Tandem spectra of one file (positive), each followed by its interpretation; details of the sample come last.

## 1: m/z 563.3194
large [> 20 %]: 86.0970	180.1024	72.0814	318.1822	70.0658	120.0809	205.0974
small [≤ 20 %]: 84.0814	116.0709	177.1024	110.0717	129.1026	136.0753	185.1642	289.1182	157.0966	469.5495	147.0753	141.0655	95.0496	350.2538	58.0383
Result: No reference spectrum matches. No confident formula. Fragments with one fitting formula: 141.0655 C6H9N2O2+, 129.1026 C6H13N2O+, 120.0809 C8H10N+, 116.0709 C5H10NO2+, 110.0717 C5H8N3+, 95.0496 C6H7O+, 86.0970 C5H12N+, 84.0814 C5H10N+, 72.0814 C4H10N+, 70.0658 C4H8N+. Often a marker: 120.0809 (phenylalanine immonium), 86.0970 (leucine or isoleucine immonium), 84.0814 (lysine or pipecolate immonium); isomers are possible. RT = 2.8 min

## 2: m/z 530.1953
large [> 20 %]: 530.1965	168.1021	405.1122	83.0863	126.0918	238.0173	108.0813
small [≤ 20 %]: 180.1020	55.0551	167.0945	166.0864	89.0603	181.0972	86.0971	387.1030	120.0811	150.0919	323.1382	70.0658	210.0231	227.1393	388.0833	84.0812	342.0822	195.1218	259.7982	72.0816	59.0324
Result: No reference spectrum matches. Formula candidates: C26H32N3O7S+, score 0.20. Fragments with one fitting formula: 150.0919 C9H12NO+, 126.0918 C7H12NO+, 120.0811 C8H10N+, 108.0813 C7H10N+, 89.0603 C4H9O2+, 86.0971 C5H12N+, 84.0812 C5H10N+, 83.0863 C6H11+, 72.0816 C4H10N+, 70.0658 C4H8N+. Often a marker: 89.0603 (polyethylene glycol unit), 86.0971 (leucine or isoleucine immonium); isomers are possible. RT = 3.5 min

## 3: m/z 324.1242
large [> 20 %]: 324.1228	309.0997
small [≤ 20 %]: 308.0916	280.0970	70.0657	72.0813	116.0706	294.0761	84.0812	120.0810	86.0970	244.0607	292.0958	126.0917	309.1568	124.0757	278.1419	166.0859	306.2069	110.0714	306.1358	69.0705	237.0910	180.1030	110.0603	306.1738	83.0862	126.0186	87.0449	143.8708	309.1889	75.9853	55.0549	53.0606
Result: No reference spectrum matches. Formula candidates: C19H18NO4+, score 0.33. Fragments with one fitting formula: 126.0917 C7H12NO+, 126.0186 C5H4NO3+, 124.0757 C7H10NO+, 120.0810 C8H10N+, 116.0706 C5H10NO2+, 110.0714 C5H8N3+, 110.0603 C6H8NO+, 87.0449 C4H7O2+, 86.0970 C5H12N+, 84.0812 C5H10N+, 83.0862 C6H11+, 72.0813 C4H10N+, 70.0657 C4H8N+, 69.0705 C5H9+. Often a marker: 70.0657 (proline immonium); isomers are possible. RT = 2.8 min

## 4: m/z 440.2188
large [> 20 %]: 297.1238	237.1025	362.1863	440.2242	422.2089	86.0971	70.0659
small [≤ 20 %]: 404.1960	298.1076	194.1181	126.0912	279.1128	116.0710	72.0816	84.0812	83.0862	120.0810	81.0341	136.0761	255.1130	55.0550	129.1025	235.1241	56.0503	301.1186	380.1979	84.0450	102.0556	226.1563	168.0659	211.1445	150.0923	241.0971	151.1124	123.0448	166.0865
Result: Ion formula probably C24H30N3O5+. RT = 2.8 min.
Annotated peaks: 440.2242 C24H30N3O5+ precursor | 422.2089 C24H28N3O4+ (loss of H2O) | 404.1960 C24H26N3O3+ (loss of 2 H2O) | 380.1979 C22H26N3O3+ (loss of C2H4O2) | 362.1863 C22H24N3O2+ (loss of C2H6O3) | 301.1186 C16H17N2O4+ | 298.1076 C17H16NO4+ | 297.1238 C17H17N2O3+ | 279.1128 C17H15N2O2+ | 255.1130 C15H15N2O2+ | 241.0971 C14H13N2O2+ | 237.1025 C15H13N2O+ | 235.1241 C16H15N2+ | 226.1563 C11H20N3O2+ | 211.1445 C11H19N2O2+ | 194.1181 C11H16NO2+ | 168.0659 C8H10NO3+ | 151.1124 C10H15O+ | 150.0923 C9H12NO+ | 136.0761 C8H10NO+ | 129.1025 C6H13N2O+ | 126.0912 C7H12NO+ | 120.0810 C8H10N+ | 116.0710 C5H10NO2+ | 102.0556 C4H8NO2+ | 86.0971 C5H12N+ | 84.0812 C5H10N+ | 84.0450 C4H6NO+ | 83.0862 C6H11+ | 81.0341 C5H5O+ | 72.0816 C4H10N+ | 70.0659 C4H8N+ | 56.0503 C3H6N+ | 55.0550 C4H7+

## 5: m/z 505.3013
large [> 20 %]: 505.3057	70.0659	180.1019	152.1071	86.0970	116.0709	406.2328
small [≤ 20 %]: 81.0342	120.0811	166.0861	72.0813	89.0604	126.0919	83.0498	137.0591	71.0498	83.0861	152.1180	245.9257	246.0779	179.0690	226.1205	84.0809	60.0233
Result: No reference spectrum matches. No confident formula. Fragments with one fitting formula: 152.1180 C8H14N3+, 152.1071 C9H14NO+, 126.0919 C7H12NO+, 120.0811 C8H10N+, 116.0709 C5H10NO2+, 89.0604 C4H9O2+, 86.0970 C5H12N+, 84.0809 C5H10N+, 83.0861 C6H11+, 83.0498 C5H7O+, 81.0342 C5H5O+, 72.0813 C4H10N+, 71.0498 C4H7O+, 70.0659 C4H8N+. Often a marker: 120.0811 (phenylalanine immonium), 89.0604 (polyethylene glycol unit), 86.0970 (leucine or isoleucine immonium); isomers are possible. RT = 3.2 min

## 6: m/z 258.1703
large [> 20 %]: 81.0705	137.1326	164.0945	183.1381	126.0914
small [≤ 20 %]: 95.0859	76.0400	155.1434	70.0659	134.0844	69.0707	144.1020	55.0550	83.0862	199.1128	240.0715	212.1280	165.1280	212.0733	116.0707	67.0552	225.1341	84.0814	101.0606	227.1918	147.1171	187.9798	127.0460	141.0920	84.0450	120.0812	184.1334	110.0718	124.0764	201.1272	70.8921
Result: Ion C13H24NO4+, likely [M+H]+ of C13H23NO4; structure open. RT = 2.9 min.
Annotated peaks: 212.1280 C11H18NO3+ (loss of C2H6O) | 183.1381 C11H19O2+ (loss of C2H5NO2) | 165.1280 C11H17O+ (loss of C2H7NO3) | 155.1434 C10H19O+ | 147.1171 C11H15+ | 144.1020 C7H14NO2+ | 137.1326 C10H17+ | 126.0914 C7H12NO+ | 116.0707 C5H10NO2+ | 101.0606 C5H9O2+ | 95.0859 C7H11+ | 84.0814 C5H10N+ | 83.0862 C6H11+ | 81.0705 C6H9+ | 76.0400 C2H6NO2+ | 70.0659 C4H8N+ | 69.0707 C5H9+ | 67.0552 C5H7+ | 55.0550 C4H7+

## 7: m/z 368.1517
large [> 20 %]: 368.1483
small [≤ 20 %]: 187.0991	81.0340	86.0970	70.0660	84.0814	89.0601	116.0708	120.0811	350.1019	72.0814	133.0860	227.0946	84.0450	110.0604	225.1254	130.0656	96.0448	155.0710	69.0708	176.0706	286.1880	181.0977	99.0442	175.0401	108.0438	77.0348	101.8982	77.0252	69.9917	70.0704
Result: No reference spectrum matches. Formula candidates: C18H26NO5S+, score 0.43. Fragments with one fitting formula: 155.0710 C8H11O3+, 133.0860 C6H13O3+, 130.0656 C9H8N+, 120.0811 C8H10N+, 116.0708 C5H10NO2+, 110.0604 C6H8NO+, 99.0442 C5H7O2+, 96.0448 C5H6NO+, 89.0601 C4H9O2+, 86.0970 C5H12N+, 84.0814 C5H10N+, 84.0450 C4H6NO+, 81.0340 C5H5O+, 72.0814 C4H10N+, 70.0660 C4H8N+. Often a marker: 133.0860 (polyethylene glycol unit), 130.0656 (indole methylene), 120.0811 (phenylalanine immonium); isomers are possible. RT = 2.8 min

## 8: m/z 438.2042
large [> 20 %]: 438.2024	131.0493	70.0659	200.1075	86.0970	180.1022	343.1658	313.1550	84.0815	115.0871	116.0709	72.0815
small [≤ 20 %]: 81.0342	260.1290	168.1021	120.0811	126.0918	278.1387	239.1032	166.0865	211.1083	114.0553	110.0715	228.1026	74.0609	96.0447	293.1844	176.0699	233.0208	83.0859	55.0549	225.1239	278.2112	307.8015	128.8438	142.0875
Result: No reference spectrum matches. No confident formula. Fragments with one fitting formula: 126.0918 C7H12NO+, 120.0811 C8H10N+, 116.0709 C5H10NO2+, 115.0871 C5H11N2O+, 114.0553 C5H8NO2+, 110.0715 C5H8N3+, 96.0447 C5H6NO+, 86.0970 C5H12N+, 84.0815 C5H10N+, 83.0859 C6H11+, 81.0342 C5H5O+, 74.0609 C3H8NO+, 72.0815 C4H10N+, 70.0659 C4H8N+, 55.0549 C4H7+. Often a marker: 120.0811 (phenylalanine immonium), 86.0970 (leucine or isoleucine immonium), 84.0815 (lysine or pipecolate immonium); isomers are possible. RT = 2.9 min

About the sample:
Species: Homo sapiens
MS platform: Q Exactive
Study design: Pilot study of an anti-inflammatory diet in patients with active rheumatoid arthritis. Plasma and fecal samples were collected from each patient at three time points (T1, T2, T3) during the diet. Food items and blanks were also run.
Time: visit T1
Treatment: anti-inflammatory diet
Method: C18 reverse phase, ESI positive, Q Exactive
Material: feces
Clinical group: rheumatoid arthritis
Extract: methanol-water (1:1)
Study: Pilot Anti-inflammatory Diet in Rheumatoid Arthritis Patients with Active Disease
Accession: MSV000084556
